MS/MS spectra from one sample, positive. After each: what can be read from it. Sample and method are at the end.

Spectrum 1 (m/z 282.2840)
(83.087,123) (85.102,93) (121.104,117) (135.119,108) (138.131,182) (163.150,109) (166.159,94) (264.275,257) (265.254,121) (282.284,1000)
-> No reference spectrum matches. No formula scored well. tR 474 s.

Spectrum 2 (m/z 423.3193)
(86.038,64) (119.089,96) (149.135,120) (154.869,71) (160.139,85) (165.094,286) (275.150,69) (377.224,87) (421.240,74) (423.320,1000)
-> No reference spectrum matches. No formula scored well. tR 484 s.

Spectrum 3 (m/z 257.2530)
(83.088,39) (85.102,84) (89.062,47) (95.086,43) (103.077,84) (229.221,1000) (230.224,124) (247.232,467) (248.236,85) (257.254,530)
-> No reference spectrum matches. No formula scored well. Losses from the precursor: C2H4 to 229.221. tR 486 s.

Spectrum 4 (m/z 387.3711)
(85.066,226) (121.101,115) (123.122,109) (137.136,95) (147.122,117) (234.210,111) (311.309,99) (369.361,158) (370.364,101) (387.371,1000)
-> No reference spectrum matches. No formula scored well. Losses from the precursor: H2O to 369.361. Small ions: 85.066 C5H9O+. tR 490 s.

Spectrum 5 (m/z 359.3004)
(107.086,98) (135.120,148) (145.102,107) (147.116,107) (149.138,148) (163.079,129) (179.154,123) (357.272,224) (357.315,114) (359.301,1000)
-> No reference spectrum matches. No formula scored well. Small ions: 145.102 C11H13+, 107.086 C8H11+. tR 494 s.

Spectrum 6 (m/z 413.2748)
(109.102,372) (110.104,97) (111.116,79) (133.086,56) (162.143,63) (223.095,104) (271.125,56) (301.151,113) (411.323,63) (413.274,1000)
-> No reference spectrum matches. No formula scored well. Small ions: 111.116 C8H15+, 109.102 C8H13+. tR 494 s.

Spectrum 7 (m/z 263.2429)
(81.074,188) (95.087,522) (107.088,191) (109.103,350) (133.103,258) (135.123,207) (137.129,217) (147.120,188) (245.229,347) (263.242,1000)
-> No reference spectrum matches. No formula scored well. tR 498 s.

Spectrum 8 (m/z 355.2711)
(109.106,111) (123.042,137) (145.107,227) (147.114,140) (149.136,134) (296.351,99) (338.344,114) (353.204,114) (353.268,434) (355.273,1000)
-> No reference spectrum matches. No formula scored well. Small ions: 145.107 C5H13N4O+. tR 501 s.

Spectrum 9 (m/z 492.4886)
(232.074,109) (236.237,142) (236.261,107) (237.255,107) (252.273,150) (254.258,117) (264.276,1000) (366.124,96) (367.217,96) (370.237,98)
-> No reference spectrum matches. No formula scored well. tR 502 s.

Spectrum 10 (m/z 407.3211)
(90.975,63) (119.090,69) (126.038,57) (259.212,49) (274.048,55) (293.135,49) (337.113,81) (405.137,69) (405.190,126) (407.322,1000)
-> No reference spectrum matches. No formula scored well. tR 504 s.

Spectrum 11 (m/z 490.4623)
(236.237,109)[C16H30N+] (262.255,1000)[C18H32N+] (263.253,150) (344.106,114) (487.268,103) (487.329,156) (487.369,295) (488.294,100) (488.364,159) (490.463,437)[C32H60NO2+ precursor]
-> Best ion formula, uncertain: C32H60NO2+. Another ion of the same compound would help confirm this. tR 526 s.

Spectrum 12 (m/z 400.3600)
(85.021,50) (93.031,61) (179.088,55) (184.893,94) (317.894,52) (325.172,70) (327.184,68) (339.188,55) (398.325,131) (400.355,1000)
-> Best ion formula, uncertain: C27H46NO+. Another ion of the same compound would help confirm this. tR 548 s.

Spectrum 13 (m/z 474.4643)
(101.076,222) (209.071,122) (236.238,330)[C16H30N+] (237.242,156) (264.270,1000)[C18H34N+] (265.235,115) (265.277,340) (471.325,292) (472.292,125) (472.355,219)
-> Best ion formula, uncertain: C32H60NO+. Another ion of the same compound would help confirm this. tR 554 s.

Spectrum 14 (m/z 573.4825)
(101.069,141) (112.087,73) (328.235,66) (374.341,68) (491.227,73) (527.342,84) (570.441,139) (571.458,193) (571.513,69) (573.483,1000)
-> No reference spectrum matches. No formula scored well. tR 619 s.

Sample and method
Source: Homo sapiens
Acquired on: impact
Run details: time: day 2; method: C18 reverse phase, ESI positive, Maxis Impact HD; clinical group: healthy; extract: ethanol-water (9:1); material: feces
Dataset: Malawi Legume Study
Tags: Stool, metabolomics
